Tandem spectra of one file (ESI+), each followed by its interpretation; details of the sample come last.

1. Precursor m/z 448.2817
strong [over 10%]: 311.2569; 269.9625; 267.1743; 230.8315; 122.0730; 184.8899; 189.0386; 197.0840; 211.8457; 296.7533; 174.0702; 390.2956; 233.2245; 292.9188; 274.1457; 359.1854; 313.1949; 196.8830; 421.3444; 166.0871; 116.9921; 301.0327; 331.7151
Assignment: Tentative composition C22H43NO6P+. This ion alone may not settle the call. Retention 8.6 min. CE 15.

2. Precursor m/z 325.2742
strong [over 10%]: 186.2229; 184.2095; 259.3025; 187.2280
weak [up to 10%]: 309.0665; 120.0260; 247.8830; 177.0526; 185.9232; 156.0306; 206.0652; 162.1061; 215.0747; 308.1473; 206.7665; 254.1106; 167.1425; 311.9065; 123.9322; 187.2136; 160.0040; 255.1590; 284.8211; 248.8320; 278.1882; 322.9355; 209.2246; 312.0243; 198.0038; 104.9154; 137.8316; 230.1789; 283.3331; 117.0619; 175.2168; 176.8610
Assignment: Tentative composition C20H37O3+. This spectrum alone may not be enough to confirm it. Much of the strong signal is not assigned to this ion. Retention 8.5 min. CE 15.

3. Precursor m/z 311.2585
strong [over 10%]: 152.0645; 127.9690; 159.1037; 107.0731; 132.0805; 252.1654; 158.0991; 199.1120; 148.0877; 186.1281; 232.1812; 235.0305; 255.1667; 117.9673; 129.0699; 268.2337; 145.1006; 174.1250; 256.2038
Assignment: Composition C19H35O3+; not identified further. May be an in-source fragment. Much of the strong signal is not assigned to this ion. Retention 8.2 min. CE 15.

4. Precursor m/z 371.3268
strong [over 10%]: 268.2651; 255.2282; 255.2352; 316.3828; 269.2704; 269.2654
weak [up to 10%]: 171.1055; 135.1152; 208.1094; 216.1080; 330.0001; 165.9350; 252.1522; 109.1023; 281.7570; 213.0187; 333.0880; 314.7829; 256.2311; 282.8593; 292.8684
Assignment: Tentative composition C21H43N2O3+. A better scan would help confirm this. Retention 8.0 min. CE 15.

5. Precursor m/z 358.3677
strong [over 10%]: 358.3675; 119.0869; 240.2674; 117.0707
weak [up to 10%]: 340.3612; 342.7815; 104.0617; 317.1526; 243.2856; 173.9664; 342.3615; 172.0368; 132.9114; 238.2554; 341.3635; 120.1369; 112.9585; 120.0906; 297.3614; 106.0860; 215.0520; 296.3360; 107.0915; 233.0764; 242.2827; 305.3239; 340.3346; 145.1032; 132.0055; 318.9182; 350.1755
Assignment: Tentative composition C22H48NO2+. Retention 8.6 min. CE 15.

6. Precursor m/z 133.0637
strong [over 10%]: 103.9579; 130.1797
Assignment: Tentative composition C9H9O+. May be an in-source fragment. Much of the strong signal is not assigned to this ion. The spectrum may be mixed. Retention 7.9 min. CE 15.

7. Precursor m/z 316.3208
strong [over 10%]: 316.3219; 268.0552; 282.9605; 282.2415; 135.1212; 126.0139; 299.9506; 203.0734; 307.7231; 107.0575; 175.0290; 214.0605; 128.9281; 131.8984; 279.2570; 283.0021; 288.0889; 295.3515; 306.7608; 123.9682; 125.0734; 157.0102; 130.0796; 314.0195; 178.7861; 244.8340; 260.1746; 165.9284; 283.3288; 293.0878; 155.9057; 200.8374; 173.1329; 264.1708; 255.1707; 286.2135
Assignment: Tentative composition C19H42NO2+. A better scan would help confirm this. Much of the strong signal is not assigned to this ion. Retention 7.9 min. CE 15.

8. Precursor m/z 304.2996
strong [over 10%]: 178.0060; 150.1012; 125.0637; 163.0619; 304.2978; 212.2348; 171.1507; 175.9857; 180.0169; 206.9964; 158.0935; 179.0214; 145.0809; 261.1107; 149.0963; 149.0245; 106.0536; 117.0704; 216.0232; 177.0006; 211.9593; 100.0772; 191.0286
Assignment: Tentative composition C21H38N+. A better scan would help confirm this. Much of the strong signal is not assigned to this ion. Retention 8.1 min. CE 15.

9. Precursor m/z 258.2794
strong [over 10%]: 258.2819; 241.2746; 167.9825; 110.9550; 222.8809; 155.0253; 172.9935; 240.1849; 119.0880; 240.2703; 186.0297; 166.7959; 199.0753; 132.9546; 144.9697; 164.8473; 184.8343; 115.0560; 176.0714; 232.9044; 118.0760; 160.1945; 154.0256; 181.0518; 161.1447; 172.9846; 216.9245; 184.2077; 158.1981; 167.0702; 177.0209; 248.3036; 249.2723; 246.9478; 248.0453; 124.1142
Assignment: Peaks explained: 240.2703 C16H34N+, 184.2077 C12H26N+. Tentative composition C16H36NO+. Much of the strong signal is not assigned to this ion. Retention 8.0 min. CE 15.

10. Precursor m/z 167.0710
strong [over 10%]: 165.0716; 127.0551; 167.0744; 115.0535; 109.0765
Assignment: Composition C9H11O3+; not identified further. A better scan would help confirm this. Much of the strong signal is not assigned to this ion. Retention 8.1 min. CE 15.

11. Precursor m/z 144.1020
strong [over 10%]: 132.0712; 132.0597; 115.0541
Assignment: Tentative composition C7H14NO2+. Much of the strong signal is not assigned to this ion. The spectrum may be mixed. Retention 8.2 min. CE 15.

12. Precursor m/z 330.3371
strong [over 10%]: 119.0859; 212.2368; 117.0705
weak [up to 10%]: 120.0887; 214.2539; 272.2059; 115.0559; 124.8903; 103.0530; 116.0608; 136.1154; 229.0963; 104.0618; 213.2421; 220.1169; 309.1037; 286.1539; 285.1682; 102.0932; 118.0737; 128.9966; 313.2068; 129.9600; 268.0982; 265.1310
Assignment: Tentative composition C20H44NO2+. A better scan would help confirm this. Retention 8.3 min. CE 15.

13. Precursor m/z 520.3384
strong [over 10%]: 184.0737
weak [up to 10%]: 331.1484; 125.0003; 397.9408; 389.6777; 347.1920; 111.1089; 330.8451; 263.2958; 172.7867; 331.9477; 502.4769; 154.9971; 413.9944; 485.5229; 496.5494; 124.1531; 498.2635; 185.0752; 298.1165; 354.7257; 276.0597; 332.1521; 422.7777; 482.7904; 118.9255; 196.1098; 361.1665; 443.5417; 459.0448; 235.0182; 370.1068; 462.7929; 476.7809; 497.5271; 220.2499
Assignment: Assigned ions: 184.0737 C5H15NO4P+, 125.0003 C2H6O4P+. Probably LPC 18:2, C26H50NO7P, as [M+H]+. Estimated probability 0.74. Retention 8.4 min. CE 15.

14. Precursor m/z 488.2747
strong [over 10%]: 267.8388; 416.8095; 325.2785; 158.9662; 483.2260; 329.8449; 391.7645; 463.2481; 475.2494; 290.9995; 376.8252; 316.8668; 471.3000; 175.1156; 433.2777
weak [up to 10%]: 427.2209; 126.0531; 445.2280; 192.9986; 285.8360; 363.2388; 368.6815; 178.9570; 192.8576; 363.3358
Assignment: Tentative composition C22H44NNaO7P+. A better scan would help confirm this. Much of the strong signal is not assigned to this ion. Retention 8.5 min. CE 15.

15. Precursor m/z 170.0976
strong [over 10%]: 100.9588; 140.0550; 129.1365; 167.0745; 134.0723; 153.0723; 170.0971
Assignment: Composition C12H12N+; not identified further. A better scan would help confirm this. Much of the strong signal is not assigned to this ion. The spectrum may be mixed. Retention 8.2 min. CE 15.

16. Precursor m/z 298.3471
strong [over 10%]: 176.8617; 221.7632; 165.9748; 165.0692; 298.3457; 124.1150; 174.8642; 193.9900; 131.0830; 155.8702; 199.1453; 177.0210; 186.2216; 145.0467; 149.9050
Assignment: Tentative composition C20H44N+. A better scan would help confirm this. Much of the strong signal is not assigned to this ion. Retention 8.3 min. CE 15.

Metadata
Mass spectrometer: Waters SYNAPT G2-S
